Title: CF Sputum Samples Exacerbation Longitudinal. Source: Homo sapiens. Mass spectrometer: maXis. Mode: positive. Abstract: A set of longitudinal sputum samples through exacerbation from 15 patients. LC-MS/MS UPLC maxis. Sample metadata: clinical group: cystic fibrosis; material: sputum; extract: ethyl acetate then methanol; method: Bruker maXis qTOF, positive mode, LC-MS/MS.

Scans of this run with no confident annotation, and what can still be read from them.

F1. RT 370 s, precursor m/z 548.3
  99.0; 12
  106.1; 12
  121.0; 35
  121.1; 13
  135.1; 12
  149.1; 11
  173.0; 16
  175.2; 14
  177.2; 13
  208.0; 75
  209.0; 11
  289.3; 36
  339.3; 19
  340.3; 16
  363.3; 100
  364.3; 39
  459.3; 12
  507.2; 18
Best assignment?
Ion formula probably C24H48NNaO9P+. Another ion of the same compound would help confirm this.

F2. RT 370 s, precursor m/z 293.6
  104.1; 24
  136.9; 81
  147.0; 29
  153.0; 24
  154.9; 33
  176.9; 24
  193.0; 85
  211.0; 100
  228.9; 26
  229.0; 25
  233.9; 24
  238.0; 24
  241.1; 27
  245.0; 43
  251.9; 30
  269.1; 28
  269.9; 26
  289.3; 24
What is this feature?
Reads as inorganic or metal-containing ion. Confidence 0.65.

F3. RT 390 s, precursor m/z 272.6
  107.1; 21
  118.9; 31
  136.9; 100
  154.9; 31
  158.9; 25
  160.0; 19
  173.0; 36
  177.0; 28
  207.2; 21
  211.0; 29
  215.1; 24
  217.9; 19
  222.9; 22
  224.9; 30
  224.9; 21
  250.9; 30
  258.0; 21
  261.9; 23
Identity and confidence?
Reads as inorganic or metal-containing ion. Confidence 0.65.

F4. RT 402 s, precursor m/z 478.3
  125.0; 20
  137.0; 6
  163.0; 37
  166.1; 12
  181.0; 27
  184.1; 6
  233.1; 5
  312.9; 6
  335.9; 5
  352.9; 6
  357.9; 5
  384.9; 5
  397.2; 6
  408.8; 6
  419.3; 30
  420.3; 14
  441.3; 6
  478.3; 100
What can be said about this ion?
Ion formula probably C24H49NO6P+.

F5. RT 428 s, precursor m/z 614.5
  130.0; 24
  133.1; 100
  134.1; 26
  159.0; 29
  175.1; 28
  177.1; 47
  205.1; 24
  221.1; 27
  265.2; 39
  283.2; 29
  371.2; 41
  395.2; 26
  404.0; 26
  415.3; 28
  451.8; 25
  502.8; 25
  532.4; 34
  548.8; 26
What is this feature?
Ion formula probably C31H68NO10+.

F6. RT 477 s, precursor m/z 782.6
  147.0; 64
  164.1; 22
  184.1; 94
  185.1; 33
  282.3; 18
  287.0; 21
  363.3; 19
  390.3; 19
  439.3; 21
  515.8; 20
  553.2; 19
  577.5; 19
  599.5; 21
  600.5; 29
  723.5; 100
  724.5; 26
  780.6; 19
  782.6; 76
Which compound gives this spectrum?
Ion formula probably C42H82NNaO8P+. Class: Glycerophospholipids. Confidence 0.75.

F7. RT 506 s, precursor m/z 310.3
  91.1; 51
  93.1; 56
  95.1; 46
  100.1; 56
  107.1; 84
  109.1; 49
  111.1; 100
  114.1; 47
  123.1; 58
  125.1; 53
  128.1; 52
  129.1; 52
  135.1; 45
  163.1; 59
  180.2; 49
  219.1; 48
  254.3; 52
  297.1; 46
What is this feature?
Ion formula probably C20H40NO+.

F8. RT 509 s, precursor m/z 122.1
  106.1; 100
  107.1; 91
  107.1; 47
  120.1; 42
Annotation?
Ion formula probably C8H12N+. A better scan would help confirm this.

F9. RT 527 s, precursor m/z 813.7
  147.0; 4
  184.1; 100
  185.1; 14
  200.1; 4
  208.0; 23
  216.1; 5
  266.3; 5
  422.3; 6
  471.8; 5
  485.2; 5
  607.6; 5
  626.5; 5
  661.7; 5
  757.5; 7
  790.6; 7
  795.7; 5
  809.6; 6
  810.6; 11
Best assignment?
Likely the lipid SM 42:2;O2 (C47H93N2O6P, [M+H]+). Confidence 0.75.

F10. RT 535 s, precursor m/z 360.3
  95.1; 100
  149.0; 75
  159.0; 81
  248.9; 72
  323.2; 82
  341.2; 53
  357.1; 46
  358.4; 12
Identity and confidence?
Ion formula probably C22H43NNaO+. Another ion of the same compound would help confirm this.

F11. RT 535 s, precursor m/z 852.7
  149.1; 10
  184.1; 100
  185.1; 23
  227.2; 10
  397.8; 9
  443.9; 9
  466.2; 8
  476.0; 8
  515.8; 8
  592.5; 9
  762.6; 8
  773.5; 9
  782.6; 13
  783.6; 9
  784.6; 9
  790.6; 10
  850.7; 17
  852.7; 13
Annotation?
A weak lead: PC O-42:4, C50H94NO7P, [M+H]+. Confidence 0.58.

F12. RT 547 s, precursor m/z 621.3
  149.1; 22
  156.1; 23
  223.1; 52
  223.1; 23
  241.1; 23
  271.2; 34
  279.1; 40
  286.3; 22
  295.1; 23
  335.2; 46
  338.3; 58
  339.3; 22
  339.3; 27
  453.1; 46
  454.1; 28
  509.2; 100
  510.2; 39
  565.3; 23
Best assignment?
Composition C33H51O7P2+; not identified further. A better scan would help confirm this.

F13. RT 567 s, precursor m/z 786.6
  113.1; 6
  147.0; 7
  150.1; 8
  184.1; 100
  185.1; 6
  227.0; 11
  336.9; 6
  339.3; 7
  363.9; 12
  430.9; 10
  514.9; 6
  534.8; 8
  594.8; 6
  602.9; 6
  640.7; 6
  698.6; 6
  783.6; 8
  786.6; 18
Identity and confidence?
Ion formula probably C44H85NO8P+. Class: Glycerophospholipids. Confidence 0.89.

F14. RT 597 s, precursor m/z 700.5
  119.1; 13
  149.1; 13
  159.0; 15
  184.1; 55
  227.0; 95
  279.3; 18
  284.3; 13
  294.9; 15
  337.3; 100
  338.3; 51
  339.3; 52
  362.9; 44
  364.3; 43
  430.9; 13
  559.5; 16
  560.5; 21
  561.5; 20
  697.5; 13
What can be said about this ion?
Ion formula probably C39H75NO7P+.

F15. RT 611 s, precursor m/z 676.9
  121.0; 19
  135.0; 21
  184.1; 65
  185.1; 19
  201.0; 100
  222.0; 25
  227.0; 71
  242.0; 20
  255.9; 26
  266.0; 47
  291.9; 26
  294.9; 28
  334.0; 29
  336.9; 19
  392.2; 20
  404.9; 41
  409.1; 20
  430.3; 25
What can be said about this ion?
Reads as inorganic or metal-containing ion. Confidence 0.65.

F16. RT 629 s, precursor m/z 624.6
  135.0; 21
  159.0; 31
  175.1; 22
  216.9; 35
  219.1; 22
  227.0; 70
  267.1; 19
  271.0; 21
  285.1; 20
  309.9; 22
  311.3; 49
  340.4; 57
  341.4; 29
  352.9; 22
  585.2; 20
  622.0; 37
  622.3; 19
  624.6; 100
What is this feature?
Ion formula probably C40H82NO3+. This spectrum alone may not be enough to confirm it.

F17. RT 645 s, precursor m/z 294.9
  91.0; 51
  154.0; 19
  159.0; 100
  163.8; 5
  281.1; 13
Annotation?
Reads as inorganic or metal-containing ion. Confidence 0.65.

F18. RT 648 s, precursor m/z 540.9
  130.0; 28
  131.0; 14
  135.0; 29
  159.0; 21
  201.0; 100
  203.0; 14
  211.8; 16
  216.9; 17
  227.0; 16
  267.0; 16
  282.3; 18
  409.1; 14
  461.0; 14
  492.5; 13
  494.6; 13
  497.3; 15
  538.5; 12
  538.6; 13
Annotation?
Reads as inorganic or metal-containing ion. Confidence 0.65.

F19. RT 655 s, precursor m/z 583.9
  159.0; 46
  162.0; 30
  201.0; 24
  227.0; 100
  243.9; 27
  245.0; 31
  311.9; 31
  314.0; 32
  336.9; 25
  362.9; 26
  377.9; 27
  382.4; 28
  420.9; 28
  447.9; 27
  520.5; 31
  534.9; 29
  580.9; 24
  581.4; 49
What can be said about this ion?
Reads as inorganic or metal-containing ion. Confidence 0.65.

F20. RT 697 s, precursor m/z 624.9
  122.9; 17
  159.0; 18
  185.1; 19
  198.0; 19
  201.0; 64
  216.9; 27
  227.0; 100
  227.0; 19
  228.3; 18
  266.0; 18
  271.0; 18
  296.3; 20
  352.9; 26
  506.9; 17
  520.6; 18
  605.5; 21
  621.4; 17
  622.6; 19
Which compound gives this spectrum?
Reads as inorganic or metal-containing ion. Confidence 0.65.

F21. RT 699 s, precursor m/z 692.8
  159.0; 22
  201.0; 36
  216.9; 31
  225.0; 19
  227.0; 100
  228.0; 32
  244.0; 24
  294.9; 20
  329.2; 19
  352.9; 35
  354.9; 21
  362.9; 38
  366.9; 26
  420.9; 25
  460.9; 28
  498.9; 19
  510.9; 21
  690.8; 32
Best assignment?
Reads as inorganic or metal-containing ion. Confidence 0.65.

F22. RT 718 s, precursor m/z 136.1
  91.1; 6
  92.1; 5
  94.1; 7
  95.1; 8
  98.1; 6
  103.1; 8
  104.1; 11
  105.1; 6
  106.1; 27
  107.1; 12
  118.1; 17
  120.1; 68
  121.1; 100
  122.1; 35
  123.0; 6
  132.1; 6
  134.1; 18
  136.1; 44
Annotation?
Composition C9H14N+; not identified further. Class: Pyridines and derivatives. A better scan would help confirm this. Confidence 0.97.

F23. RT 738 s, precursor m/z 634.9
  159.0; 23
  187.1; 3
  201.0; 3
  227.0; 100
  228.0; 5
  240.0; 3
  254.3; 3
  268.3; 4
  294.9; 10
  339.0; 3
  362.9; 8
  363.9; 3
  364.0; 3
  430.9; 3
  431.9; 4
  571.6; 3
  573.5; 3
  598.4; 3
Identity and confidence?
Reads as inorganic or metal-containing ion. Confidence 0.80.

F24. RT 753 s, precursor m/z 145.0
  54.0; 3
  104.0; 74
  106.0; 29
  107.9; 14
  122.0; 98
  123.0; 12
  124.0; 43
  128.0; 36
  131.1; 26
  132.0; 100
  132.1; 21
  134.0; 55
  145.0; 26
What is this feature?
Reads as inorganic or metal-containing ion. Confidence 0.80.

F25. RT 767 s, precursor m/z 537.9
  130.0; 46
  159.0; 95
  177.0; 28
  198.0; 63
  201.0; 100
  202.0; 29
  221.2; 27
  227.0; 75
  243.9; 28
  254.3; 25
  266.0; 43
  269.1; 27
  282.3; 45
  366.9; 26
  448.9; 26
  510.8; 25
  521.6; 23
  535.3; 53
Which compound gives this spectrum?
Reads as inorganic or metal-containing ion. Confidence 0.65.
